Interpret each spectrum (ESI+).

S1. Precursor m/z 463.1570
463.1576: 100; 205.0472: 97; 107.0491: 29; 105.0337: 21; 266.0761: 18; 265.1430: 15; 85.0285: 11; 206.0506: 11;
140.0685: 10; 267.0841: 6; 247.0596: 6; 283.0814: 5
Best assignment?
Fragment formulas: 265.1430 C15H21O4+, 205.0472 C9H10NaO4+, 107.0491 C7H7O+, 105.0337 C7H5O+. Ion C21H28NaO10+, likely [M+Na]+ of C21H28O10; structure open. Observed at 93 s.
Possible structures for C21H28O10 [M+Na]+ (probability): COc1cc(C(O)C(CO)Oc2c(OC)cc(C(O)C(O)CO)cc2OC)ccc1O (0.19); not listed (0.81)

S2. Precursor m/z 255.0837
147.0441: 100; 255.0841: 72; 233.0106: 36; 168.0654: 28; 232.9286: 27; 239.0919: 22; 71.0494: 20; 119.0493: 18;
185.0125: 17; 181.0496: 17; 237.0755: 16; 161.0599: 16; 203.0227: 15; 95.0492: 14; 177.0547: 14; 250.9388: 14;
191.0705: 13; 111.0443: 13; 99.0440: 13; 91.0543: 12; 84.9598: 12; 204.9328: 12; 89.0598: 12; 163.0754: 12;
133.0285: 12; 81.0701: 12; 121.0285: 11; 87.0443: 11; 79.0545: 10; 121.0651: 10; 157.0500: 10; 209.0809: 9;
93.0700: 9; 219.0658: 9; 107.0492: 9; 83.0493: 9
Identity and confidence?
Ion C10H16NaO6+, likely [M+Na]+ of C10H16O6; structure open. This ion alone may not settle the call. Observed at 96 s.

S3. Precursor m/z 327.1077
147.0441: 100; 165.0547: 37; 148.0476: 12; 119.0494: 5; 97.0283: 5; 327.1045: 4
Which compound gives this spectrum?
Precursor loses C6H10O5 to 165.0547, C6H12O6 to 147.0441. Peaks explained: 165.0547 C9H9O3+, 147.0441 C9H7O2+, 119.0494 C8H7O+, 97.0283 C5H5O2+. [M+H]+ of C15H18O8; probably Coumaroyl Hexoside, O=C(C=Cc1ccc(O)cc1)OC1OC(CO)C(O)C(O)C1O or a near isomer. Likely class: Cinnamic acids and derivatives. Observed at 97 s.
Possible structures for C15H18O8 [M+H]+ (probability): Coumaroyl Hexoside, O=C(C=Cc1ccc(O)cc1)OC1OC(CO)C(O)C(O)C1O (0.32); O=C(O)C=Cc1ccc(OC2OC(CO)C(O)C(O)C2O)cc1 (0.07); O=C(C=Cc1ccccc1O)OC1OC(CO)C(O)C(O)C1O (0.04); O=C(C=Cc1ccc(O)cc1)OCC1OC(O)C(O)C(O)C1O (0.03); O=c1ccc2c(o1)CC(OC1OC(CO)C(O)C(O)C1O)C=C2 (0.03); not listed (0.51)

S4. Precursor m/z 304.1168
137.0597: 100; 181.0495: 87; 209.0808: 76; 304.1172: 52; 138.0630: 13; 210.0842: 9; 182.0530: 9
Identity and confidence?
Candidate ion formulas, none certain: C16H18NO5+, score 0.76. The first would be C16H17NO5 as [M+H]+. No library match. Observed at 97 s.

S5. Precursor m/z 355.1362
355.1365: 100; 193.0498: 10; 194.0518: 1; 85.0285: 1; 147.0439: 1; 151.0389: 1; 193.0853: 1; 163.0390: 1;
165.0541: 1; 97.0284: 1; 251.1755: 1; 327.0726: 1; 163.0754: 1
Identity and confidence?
Fragment formulas: 193.0498 C10H9O4+, 85.0285 C4H5O2+. Tentative composition C15H24NaO8+. Observed at 98 s.

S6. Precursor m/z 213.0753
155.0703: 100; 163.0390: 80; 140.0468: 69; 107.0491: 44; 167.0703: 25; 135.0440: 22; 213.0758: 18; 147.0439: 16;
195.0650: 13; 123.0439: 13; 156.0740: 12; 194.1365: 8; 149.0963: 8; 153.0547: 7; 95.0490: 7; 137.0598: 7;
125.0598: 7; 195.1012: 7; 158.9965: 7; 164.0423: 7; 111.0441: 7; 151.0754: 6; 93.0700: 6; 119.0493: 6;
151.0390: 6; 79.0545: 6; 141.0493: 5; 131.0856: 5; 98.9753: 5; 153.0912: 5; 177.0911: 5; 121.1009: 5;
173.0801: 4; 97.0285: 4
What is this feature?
Precursor loses H2O to 195.0650, CH2O2 to 167.0703. Fragment formulas: 167.0703 C9H11O3+, 163.0390 C9H7O3+, 155.0703 C8H11O3+, 107.0491 C7H7O+. Likely Danielone, COc1cc(C(=O)CO)cc(OC)c1O (C10H12O5, [M+H]+). Observed at 100 s.
Possible structures for C10H12O5 [M+H]+ (probability): Danielone, COc1cc(C(=O)CO)cc(OC)c1O (0.72); not listed (0.28)

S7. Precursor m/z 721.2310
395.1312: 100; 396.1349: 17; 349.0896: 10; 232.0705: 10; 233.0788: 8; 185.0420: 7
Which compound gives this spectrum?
Ion C32H42NaO17+, likely [M+Na]+ of C32H42O17; structure open. Observed at 101 s.

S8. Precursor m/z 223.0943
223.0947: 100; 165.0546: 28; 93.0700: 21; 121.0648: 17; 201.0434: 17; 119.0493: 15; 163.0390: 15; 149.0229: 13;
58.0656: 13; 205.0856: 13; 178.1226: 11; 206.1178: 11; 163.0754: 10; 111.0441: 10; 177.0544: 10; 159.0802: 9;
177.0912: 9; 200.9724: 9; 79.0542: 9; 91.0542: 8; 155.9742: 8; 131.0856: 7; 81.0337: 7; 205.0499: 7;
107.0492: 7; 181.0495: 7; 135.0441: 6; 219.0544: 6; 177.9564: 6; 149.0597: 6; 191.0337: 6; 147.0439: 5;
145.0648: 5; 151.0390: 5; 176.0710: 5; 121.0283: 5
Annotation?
Tentative composition C10H16NaO4+. This scan alone may not settle the call. Observed at 103 s.

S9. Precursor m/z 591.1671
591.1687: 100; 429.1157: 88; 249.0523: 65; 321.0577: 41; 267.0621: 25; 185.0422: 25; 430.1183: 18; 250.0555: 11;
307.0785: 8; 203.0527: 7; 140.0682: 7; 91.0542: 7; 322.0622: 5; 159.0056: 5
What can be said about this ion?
Precursor loses C6H10O5 to 429.1157, C12H20O10 to 267.0621. Fragments: 321.0577 C13H14NaO8+, 267.0621 C14H12NaO4+, 249.0523 C14H10NaO3+. [M+Na]+ of C26H32O14; a weak lead is O=C(OCc1ccccc1)c1c(OC2OC(CO)C(O)C(O)C2O)cccc1OC1OC(CO)C(O)C(O)C1O or something close to it. Observed at 105 s.
Possible structures for C26H32O14 [M+Na]+ (probability): O=C(OCc1ccccc1)c1c(OC2OC(CO)C(O)C(O)C2O)cccc1OC1OC(CO)C(O)C(O)C1O (0.23); O=C(OCc1ccccc1)c1cccc(OC2OC(CO)C(O)C(O)C2O)c1OC1OC(CO)C(O)C(O)C1O (0.11); not listed (0.66)

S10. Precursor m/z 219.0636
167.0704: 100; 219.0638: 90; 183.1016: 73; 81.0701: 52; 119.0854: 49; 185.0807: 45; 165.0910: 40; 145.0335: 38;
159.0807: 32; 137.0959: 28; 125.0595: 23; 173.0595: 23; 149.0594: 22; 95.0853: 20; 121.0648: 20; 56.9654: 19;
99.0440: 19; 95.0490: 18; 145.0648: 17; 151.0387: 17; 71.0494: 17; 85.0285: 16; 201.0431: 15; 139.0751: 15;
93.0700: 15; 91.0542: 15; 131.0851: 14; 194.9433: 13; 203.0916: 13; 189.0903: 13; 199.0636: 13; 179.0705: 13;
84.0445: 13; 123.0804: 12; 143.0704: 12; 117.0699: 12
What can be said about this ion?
Precursor loses CH2O2 to 173.0595. Small ions: 131.0851 C10H11+, 119.0854 C9H11+, 95.0853 C7H11+, 93.0700 C7H9+, 91.0542 C7H7+, 85.0285 C4H5O2+, 81.0701 C6H9+, 71.0494 C4H7O+. No confident formula. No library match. Observed at 106 s.

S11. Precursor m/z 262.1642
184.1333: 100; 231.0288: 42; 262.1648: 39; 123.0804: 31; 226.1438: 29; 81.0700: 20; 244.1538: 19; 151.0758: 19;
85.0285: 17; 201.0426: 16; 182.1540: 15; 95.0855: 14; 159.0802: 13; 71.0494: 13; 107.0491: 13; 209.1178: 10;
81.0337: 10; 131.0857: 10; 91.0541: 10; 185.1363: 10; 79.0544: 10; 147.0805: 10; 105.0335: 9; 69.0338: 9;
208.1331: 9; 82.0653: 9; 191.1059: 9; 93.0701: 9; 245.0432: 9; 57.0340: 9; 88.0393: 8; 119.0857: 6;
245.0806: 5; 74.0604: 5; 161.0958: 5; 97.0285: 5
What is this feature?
Precursor loses H2O to 244.1538, 2 H2O to 226.1438. Tentative composition C12H24NO5+. Observed at 108 s.

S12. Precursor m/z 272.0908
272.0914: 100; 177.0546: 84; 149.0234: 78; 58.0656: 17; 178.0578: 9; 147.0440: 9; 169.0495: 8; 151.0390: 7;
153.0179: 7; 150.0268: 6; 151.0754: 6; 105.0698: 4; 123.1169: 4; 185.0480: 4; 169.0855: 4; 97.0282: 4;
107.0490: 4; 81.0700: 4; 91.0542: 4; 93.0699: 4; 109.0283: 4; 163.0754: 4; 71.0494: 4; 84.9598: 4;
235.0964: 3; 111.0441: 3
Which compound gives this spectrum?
Peaks explained: 177.0546 C10H9O3+, 149.0234 C8H5O3+, 58.0656 C3H8N+. Tentative composition C15H14NO4+. Observed at 109 s.

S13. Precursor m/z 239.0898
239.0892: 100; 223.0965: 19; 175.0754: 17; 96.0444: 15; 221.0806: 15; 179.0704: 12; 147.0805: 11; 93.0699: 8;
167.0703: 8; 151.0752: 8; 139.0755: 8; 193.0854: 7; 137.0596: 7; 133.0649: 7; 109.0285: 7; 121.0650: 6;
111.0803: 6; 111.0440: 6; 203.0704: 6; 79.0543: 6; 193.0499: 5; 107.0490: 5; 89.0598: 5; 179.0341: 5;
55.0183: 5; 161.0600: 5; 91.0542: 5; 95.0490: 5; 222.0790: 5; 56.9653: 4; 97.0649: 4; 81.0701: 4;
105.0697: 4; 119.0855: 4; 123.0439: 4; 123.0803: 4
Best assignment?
Precursor loses H2O to 221.0806, CH2O2 to 193.0854, C5H8O4 to 107.0490. Small ions: 121.0650 C8H9O+, 105.0697 C8H9+, 93.0699 C7H9+, 91.0542 C7H7+, 89.0598 C4H9O2+, 81.0701 C6H9+, 79.0543 C6H7+, 55.0183 C3H3O+. Commonly read as 91.0542 (benzyl or tropylium), 89.0598 (polyethylene glycol unit), though other structures fit. No confident formula. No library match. Observed at 109 s.

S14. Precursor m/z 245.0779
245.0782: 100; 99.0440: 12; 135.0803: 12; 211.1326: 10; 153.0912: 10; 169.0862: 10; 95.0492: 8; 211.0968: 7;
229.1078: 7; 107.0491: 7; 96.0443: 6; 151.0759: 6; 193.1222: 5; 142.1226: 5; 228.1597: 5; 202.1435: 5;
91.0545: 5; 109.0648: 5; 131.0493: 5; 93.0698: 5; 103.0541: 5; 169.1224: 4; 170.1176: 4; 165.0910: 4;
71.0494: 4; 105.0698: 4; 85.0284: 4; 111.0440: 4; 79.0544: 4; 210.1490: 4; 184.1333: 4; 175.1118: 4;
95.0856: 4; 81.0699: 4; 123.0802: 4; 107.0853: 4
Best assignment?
Tentative composition C12H14NaO4+. Observed at 109 s.
Possible structures for C12H14O4 [M+Na]+ (probability): dimecrotic acid, COc1ccc(C(C)=CC(=O)O)c(OC)c1 (0.14); 4-(4-ethoxyphenyl)-4-oxobutanoic acid, CCOc1ccc(C(=O)CCC(=O)O)cc1 (0.03); not listed (0.83)

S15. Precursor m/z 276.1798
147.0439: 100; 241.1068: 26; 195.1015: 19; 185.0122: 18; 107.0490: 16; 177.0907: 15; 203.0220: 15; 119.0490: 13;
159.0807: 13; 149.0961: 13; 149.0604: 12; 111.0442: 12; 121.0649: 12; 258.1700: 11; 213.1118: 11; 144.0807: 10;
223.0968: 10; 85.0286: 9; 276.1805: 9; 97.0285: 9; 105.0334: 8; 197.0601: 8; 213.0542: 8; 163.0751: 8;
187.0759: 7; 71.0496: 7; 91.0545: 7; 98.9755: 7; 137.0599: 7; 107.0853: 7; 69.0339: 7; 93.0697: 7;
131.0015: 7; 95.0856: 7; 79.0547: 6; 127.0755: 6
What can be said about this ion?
Precursor loses H2O to 258.1700. Peaks explained: 195.1015 C11H15O3+, 147.0439 C9H7O2+, 107.0490 C7H7O+. Tentative composition C13H26NO5+. Observed at 110 s.

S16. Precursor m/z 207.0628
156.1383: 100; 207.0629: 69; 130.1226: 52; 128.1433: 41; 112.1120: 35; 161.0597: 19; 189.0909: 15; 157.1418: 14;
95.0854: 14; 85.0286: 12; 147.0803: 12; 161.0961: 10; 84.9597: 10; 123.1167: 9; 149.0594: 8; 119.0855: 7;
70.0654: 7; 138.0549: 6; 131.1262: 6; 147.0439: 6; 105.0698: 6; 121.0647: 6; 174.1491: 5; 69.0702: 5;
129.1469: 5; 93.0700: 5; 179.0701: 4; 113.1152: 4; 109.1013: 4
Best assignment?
Composition C9H12NaO4+; not identified further. This scan alone may not settle the call. Some main peaks are unassigned, so the spectrum may be mixed. Observed at 112 s.

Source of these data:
Sample origin: Mus musculus
Acquired on: Q Exactive
Study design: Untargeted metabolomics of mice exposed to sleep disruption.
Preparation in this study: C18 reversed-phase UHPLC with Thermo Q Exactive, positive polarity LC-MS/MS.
Treatment: sleep disruption (group not specified)
Strain: C57BL/6N
Method: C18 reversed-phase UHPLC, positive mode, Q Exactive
Data set: ONR MouseStudy
